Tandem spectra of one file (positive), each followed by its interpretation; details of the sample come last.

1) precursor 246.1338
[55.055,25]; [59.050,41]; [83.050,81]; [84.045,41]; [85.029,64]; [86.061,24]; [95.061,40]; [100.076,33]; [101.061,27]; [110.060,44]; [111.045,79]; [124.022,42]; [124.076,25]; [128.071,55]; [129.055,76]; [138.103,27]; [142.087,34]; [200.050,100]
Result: The ion is C11H20NO5+. Observed at 1.1 min.
Fragment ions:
  55.055 C4H7+ (C7H13NO5 lost)
  59.050 C3H7O+ (C8H13NO4 lost)
  83.050 C5H7O+ (C6H13NO4 lost)
  84.045 C4H6NO+ (C7H14O4 lost)
  85.029 C4H5O2+ (C7H15NO3 lost)
  86.061 C4H8NO+ (C7H12O4 lost)
  100.076 C5H10NO+ (C6H10O4 lost)
  101.061 C5H9O2+ (C6H11NO3 lost)
  110.060 C6H8NO+ (C5H12O4 lost)
  111.045 C6H7O2+ (C5H13NO3 lost)
  124.076 C7H10NO+ (C4H10O4 lost)
  128.071 C6H10NO2+ (C5H10O3 lost)
  129.055 C6H9O3+ (C5H11NO2 lost)
  142.087 C7H12NO2+ (C4H8O3 lost)

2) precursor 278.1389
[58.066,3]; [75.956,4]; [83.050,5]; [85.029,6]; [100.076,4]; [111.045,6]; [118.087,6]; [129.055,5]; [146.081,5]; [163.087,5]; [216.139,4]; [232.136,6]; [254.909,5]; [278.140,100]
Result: Tentative composition C15H20NO4+. Observed at 1.2 min.
Fragment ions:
  58.066 C3H8N+
  83.050 C5H7O+ (C10H13NO3 lost)
  85.029 C4H5O2+ (C11H15NO2 lost)
  100.076 C5H10NO+ (C10H10O3 lost)
  111.045 C6H7O2+ (C9H13NO2 lost)
  118.087 C5H12NO2+ (C10H8O2 lost)
  129.055 C6H9O3+ (C9H11NO lost)
  146.081 C6H12NO3+ (C9H8O lost)
  216.139 C14H18NO+ (CH2O3 lost)
  278.140 C15H20NO4+ precursor

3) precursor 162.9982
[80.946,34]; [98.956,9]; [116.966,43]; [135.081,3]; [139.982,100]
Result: Likely inorganic or metal-containing ion. Observed at 1.2 min.

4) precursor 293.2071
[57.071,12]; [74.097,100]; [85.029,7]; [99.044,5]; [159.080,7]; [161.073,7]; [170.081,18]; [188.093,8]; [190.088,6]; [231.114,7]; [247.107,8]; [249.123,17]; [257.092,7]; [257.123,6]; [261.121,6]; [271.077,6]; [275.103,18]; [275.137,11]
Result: Tentative composition C13H29N2O5+. This ion alone may not settle the call. Observed at 1.2 min.
Fragment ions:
  57.071 C4H9+
  74.097 C4H12N+
  85.029 C4H5O2+
  99.044 C5H7O2+ (C8H22N2O3 lost)
  159.080 C11H11O+ (C2H18N2O4 lost)

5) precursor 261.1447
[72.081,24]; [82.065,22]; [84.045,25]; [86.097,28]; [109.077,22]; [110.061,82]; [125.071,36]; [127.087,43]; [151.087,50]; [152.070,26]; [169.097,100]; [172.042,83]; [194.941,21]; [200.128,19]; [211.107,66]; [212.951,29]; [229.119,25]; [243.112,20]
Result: Likely formula C11H20N2O5 ([M+H]+, ion C11H21N2O5+). Observed at 1.2 min.
Fragment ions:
  72.081 C4H10N+ (C7H11NO5 lost)
  82.065 C5H8N+ (C6H13NO5 lost)
  84.045 C4H6NO+ (C7H15NO4 lost)
  86.097 C5H12N+ (C6H9NO5 lost)
  109.077 C6H9N2+ (C5H12O5 lost)
  110.061 C6H8NO+ (C5H13NO4 lost)
  125.071 C6H9N2O+ (C5H12O4 lost)
  127.087 C6H11N2O+ (C5H10O4 lost)
  151.087 C8H11N2O+ (C3H10O4 lost)
  152.070 C8H10NO2+ (C3H11NO3 lost)
  169.097 C8H13N2O2+ (C3H8O3 lost)
  200.128 C10H18NO3+ (CH3NO2 lost)
  229.119 C10H17N2O4+ (CH4O lost)

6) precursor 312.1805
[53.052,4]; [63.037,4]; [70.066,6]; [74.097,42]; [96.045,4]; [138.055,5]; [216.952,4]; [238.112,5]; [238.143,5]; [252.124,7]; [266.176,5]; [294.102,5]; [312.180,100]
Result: Tentative composition C16H26NO5+. Observed at 1.2 min.
Fragment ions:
  70.066 C4H8N+
  74.097 C4H12N+
  96.045 C5H6NO+
  138.055 C7H8NO2+ (C9H18O3 lost)
  252.124 C13H18NO4+ (C3H8O lost)
  266.176 C15H24NO3+ (CH2O2 lost)
  312.180 C16H26NO5+ precursor

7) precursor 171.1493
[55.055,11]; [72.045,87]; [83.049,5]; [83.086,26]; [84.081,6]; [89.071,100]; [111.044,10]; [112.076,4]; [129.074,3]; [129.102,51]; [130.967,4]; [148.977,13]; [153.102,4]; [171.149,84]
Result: [M+H]+ of C9H18N2O; best candidate, uncertain: 3-Cyclohexyl-1,1-dimethylurea, CN(C)C(=O)NC1CCCCC1. Observed at 1.2 min.
Candidates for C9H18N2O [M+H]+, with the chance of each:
  3-Cyclohexyl-1,1-dimethylurea, CN(C)C(=O)NC1CCCCC1 (0.62)
  not listed (0.38)
Fragment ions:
  55.055 C4H7+ (C5H12N2O lost)
  72.045 C3H6NO+ (C6H13N lost)
  83.049 C5H7O+ (C4H12N2 lost)
  83.086 C6H11+ (C3H8N2O lost)
  84.081 C5H10N+ (C4H9NO lost)
  89.071 C3H9N2O+ (C6H10 lost)
  129.102 C6H13N2O+ (C3H6 lost)
  171.149 C9H19N2O+ precursor

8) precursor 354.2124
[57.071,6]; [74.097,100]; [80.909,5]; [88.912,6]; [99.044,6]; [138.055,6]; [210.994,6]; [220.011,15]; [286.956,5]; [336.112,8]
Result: Tentative formulas, best first: C15H32NO8+ (score 0.47, explains 45%). Fragments with one fitting formula: 138.055 C7H8NO2+, 99.044 C5H7O2+, 74.097 C4H12N+. Observed at 1.2 min.

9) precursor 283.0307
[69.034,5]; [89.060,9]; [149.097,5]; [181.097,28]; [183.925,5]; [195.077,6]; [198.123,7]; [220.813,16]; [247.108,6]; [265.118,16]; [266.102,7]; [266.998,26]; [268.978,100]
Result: Likely inorganic or metal-containing ion. This scan alone may not settle the call. Observed at 1.2 min.

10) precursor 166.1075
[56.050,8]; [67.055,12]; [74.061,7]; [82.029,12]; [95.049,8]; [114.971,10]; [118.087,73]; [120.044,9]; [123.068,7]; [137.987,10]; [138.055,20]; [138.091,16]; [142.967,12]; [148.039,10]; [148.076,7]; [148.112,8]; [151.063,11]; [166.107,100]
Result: Likely formula C6H15NO4 ([M+H]+, ion C6H16NO4+). Observed at 1.3 min.
Candidates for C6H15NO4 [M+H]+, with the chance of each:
  2-hydroxy-N,N-bis(2-hydroxyethyl)ethanamine oxide, [O-][N+](CCO)(CCO)CCO (0.42)
  not listed (0.58)
Fragment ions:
  56.050 C3H6N+ (C3H10O4 lost)
  67.055 C5H7+ (CH9NO4 lost)
  74.061 C3H8NO+ (C3H8O3 lost)
  82.029 C4H4NO+ (C2H12O3 lost)
  95.049 C6H7O+ (H9NO3 lost)
  118.087 C5H12NO2+ (CH4O2 lost)
  166.107 C6H16NO4+ precursor

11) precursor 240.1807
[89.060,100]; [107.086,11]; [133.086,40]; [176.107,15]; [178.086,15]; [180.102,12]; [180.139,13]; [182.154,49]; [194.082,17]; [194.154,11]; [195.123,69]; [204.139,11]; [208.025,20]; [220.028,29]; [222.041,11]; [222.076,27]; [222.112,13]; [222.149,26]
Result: The ion is C10H26NO5+. This scan alone may not settle the call. Observed at 1.3 min.

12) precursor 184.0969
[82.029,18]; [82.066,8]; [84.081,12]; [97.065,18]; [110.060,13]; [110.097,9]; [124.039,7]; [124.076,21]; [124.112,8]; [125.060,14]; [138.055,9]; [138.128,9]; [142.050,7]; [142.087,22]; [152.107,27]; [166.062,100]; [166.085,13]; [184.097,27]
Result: The ion is C9H14NO3+. Observed at 1.3 min.

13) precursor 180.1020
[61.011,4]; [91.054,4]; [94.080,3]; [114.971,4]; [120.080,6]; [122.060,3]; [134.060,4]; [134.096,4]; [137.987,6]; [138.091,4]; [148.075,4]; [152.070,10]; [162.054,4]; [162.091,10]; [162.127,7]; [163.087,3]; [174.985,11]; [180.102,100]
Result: The ion is C10H14NO2+. Observed at 1.3 min.
Fragment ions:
  91.054 C7H7+ (C3H7NO2 lost)
  120.080 C8H10N+ (C2H4O2 lost)
  122.060 C7H8NO+ (C3H6O lost)
  134.060 C8H8NO+ (C2H6O lost)
  134.096 C9H12N+ (CH2O2 lost)
  138.091 C8H12NO+ (C2H2O lost)
  148.075 C9H10NO+ (CH4O lost)
  152.070 C8H10NO2+ (C2H4 lost)
  162.091 C10H12NO+ (H2O lost)
  180.102 C10H14NO2+ precursor

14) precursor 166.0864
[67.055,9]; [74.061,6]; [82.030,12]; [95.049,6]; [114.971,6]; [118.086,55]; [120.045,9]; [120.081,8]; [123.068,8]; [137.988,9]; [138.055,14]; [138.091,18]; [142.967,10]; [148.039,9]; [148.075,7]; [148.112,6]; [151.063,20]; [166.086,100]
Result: The ion is C9H12NO2+. Observed at 1.3 min.
Fragment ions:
  67.055 C5H7+ (C4H5NO2 lost)
  74.061 C3H8NO+ (C6H4O lost)
  82.030 C4H4NO+ (C5H8O lost)
  95.049 C6H7O+ (C3H5NO lost)
  120.045 C7H6NO+ (C2H6O lost)
  120.081 C8H10N+ (CH2O2 lost)
  123.068 C7H9NO+•
  138.055 C7H8NO2+ (C2H4 lost)
  138.091 C8H12NO+ (CO lost)
  148.075 C9H10NO+ (H2O lost)
  151.063 C8H9NO2+•
  166.086 C9H12NO2+ precursor

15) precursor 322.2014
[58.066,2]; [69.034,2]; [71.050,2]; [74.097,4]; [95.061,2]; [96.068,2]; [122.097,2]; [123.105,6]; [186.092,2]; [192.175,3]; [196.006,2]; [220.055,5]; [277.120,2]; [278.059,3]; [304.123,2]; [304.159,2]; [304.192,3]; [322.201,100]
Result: Tentative composition C18H28NO4+. Observed at 1.3 min.
Fragment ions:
  58.066 C3H8N+
  69.034 C4H5O+
  71.050 C4H7O+
  74.097 C4H12N+
  122.097 C8H12N+
  192.175 C13H22N+ (C5H6O4 lost)
  304.192 C18H26NO3+ (H2O lost)
  322.201 C18H28NO4+ precursor

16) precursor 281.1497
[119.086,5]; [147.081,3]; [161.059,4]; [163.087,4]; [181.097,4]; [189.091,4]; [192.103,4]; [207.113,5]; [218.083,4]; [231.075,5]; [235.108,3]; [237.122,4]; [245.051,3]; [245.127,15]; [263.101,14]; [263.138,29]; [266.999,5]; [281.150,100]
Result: The ion is C14H21N2O4+. This scan alone may not settle the call. Observed at 1.3 min.

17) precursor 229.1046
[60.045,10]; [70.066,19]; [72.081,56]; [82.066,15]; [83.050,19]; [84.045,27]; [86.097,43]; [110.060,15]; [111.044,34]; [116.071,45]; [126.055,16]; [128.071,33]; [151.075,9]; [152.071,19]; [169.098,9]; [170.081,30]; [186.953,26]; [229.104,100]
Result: Tentative formulas, best first: C7H13N6O3+ (score 0.10, explains 73%). Fragments with one fitting formula: 169.098 C8H13N2O2+, 152.071 C8H10NO2+, 110.060 C6H8NO+, 86.097 C5H12N+, 84.045 C4H6NO+, 82.066 C5H8N+, 72.081 C4H10N+. Possible markers: 86.097 (leucine or isoleucine immonium), 84.045 (glutamate or glutamine fragment). Observed at 1.4 min.

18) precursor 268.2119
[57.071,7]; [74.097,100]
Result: Tentative composition C12H30NO5+. Observed at 1.4 min.
Fragment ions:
  57.071 C4H9+

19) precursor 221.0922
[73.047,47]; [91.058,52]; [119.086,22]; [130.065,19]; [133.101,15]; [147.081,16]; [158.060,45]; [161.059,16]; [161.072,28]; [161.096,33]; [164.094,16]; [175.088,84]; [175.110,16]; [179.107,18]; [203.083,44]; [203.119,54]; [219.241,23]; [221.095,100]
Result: [M+H]+ of C11H12N2O3; best candidate, uncertain: Oxindolylalanine, NC(CC1C(=O)Nc2ccccc21)C(=O)O. This scan alone may not settle the call. Observed at 1.4 min.
Candidates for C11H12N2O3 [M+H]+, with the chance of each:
  Oxindolylalanine, NC(CC1C(=O)Nc2ccccc21)C(=O)O (0.59)
  O=C(O)C1CC2c3ccccc3NOC2N1 (0.04)
  2-(3-amino-2-oxo-3,4-dihydro-1H-quinolin-4-yl)acetic acid, NC1C(=O)Nc2ccccc2C1CC(=O)O (0.03)
  O=C(O)C1CC2(O)c3ccccc3NC2N1 (0.03)
  not listed (0.31)
Fragment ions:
  119.086 C9H11+ (C2H2N2O3 lost)
  130.065 C9H8N+ (C2H5NO3 lost)
  133.101 C10H13+ (CN2O3 lost)
  147.081 C10H11O+ (CH2N2O2 lost)
  158.060 C10H8NO+ (CH5NO2 lost)
  161.072 C9H9N2O+ (C2H4O2 lost)
  164.094 C9H12N2O+•
  175.088 C10H11N2O+ (CH2O2 lost)
  221.095 C11H13N2O3+ precursor

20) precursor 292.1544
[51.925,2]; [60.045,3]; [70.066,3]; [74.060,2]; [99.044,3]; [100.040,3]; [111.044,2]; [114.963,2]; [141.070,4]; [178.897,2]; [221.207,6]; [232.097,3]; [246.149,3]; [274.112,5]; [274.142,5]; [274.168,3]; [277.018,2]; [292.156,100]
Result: Tentative composition C16H22NO4+. Observed at 1.4 min.

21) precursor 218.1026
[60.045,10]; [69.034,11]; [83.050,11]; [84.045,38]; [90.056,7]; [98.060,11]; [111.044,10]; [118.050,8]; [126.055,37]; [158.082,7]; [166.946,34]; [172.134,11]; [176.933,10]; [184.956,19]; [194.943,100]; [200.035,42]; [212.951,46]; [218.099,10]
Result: The ion is C9H16NO5+. This scan alone may not settle the call. Observed at 1.4 min.

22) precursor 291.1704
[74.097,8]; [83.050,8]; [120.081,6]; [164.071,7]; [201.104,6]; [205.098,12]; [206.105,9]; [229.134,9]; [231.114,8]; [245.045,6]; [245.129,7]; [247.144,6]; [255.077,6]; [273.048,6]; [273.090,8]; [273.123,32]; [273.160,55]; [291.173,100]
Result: Likely formula C16H22N2O3 ([M+H]+, ion C16H23N2O3+). Observed at 1.4 min.
Candidates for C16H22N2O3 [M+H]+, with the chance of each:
  Procaterol, CCC(NC(C)C)C(O)c1ccc(O)c2nc(O)ccc12 (0.44)
  not listed (0.56)
Fragment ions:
  74.097 C4H12N+
  83.050 C5H7O+
  120.081 C8H10N+ (C8H13NO3 lost)
  164.071 C9H10NO2+ (C7H13NO lost)
  205.098 C11H13N2O2+ (C5H10O lost)
  206.105 C11H14N2O2+•
  229.134 C14H17N2O+ (C2H6O2 lost)
  231.114 C13H15N2O2+ (C3H8O lost)
  245.129 C14H17N2O2+ (C2H6O lost)
  247.144 C14H19N2O2+ (C2H4O lost)
  273.160 C16H21N2O2+ (H2O lost)
  291.173 C16H23N2O3+ precursor

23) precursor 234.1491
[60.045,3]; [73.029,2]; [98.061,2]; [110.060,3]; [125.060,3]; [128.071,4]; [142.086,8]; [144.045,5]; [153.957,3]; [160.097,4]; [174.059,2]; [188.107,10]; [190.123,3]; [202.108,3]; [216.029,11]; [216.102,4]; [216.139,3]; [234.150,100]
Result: Tentative composition C14H20NO2+. Observed at 1.4 min.
Fragment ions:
  60.045 C2H6NO+ (C12H14O lost)
  73.029 C3H5O2+ (C11H15N lost)
  98.061 C5H8NO+ (C9H12O lost)
  110.060 C6H8NO+ (C8H12O lost)
  125.060 C7H9O2+ (C7H11N lost)
  128.071 C6H10NO2+ (C8H10 lost)
  142.086 C7H12NO2+ (C7H8 lost)
  188.107 C12H14NO+ (C2H6O lost)
  190.123 C12H16NO+ (C2H4O lost)
  216.139 C14H18NO+ (H2O lost)
  234.150 C14H20NO2+ precursor

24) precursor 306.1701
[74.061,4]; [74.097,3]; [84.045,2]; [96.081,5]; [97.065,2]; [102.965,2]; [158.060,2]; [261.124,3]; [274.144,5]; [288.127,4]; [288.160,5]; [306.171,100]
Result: [M+H]+ of C17H23NO4; best candidate, uncertain: Anisodamine, CN1C2CC(OC(=O)C(CO)c3ccccc3)CC1C(O)C2. Observed at 1.4 min.
Candidates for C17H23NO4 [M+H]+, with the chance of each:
  Anisodamine, CN1C2CC(OC(=O)C(CO)c3ccccc3)CC1C(O)C2 (0.66)
  not listed (0.34)
Fragment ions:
  74.061 C3H8NO+
  74.097 C4H12N+
  84.045 C4H6NO+
  96.081 C6H10N+
  97.065 C6H9O+
  158.060 C10H8NO+ (C7H16O3 lost)
  274.144 C16H20NO3+ (CH4O lost)
  288.160 C17H22NO3+ (H2O lost)
  306.171 C17H24NO4+ precursor

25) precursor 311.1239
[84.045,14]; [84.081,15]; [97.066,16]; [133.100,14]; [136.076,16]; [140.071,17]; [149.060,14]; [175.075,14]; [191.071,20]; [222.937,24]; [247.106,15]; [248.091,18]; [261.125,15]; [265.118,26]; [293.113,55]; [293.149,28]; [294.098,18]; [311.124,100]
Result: Likely formula C14H18N2O6 ([M+H]+, ion C14H19N2O6+). Observed at 1.5 min.
Candidates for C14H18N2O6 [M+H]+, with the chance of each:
  NC(=O)CCC(NC(Cc1ccc(O)cc1)C(=O)O)C(=O)O (0.32)
  Glutamyltyrosine, NC(CCC(=O)NC(Cc1ccc(O)cc1)C(=O)O)C(=O)O (0.15)
  O=C(O)CCCCN=CC=C1C=C(C(=O)O)NC(C(=O)O)C1 (0.06)
  not listed (0.47)
Fragment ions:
  84.045 C4H6NO+
  84.081 C5H10N+
  97.066 C6H9O+
  136.076 C8H10NO+ (C6H9NO5 lost)
  140.071 C7H10NO2+ (C7H9NO4 lost)
  149.060 C9H9O2+ (C5H10N2O4 lost)
  175.075 C11H11O2+ (C3H8N2O4 lost)
  191.071 C11H11O3+ (C3H8N2O3 lost)
  293.113 C14H17N2O5+ (H2O lost)
  294.098 C14H16NO6+ (NH3 lost)
  311.124 C14H19N2O6+ precursor

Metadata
Source given for the study: environmental samples
Instrument: Q Exactive HF
Preparation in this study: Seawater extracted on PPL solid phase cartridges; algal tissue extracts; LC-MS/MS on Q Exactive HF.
Sample: water position: Mid_water; material: seawater dissolved organic matter; extract: PPL solid phase extraction; setting: kelp forest site 1
Title: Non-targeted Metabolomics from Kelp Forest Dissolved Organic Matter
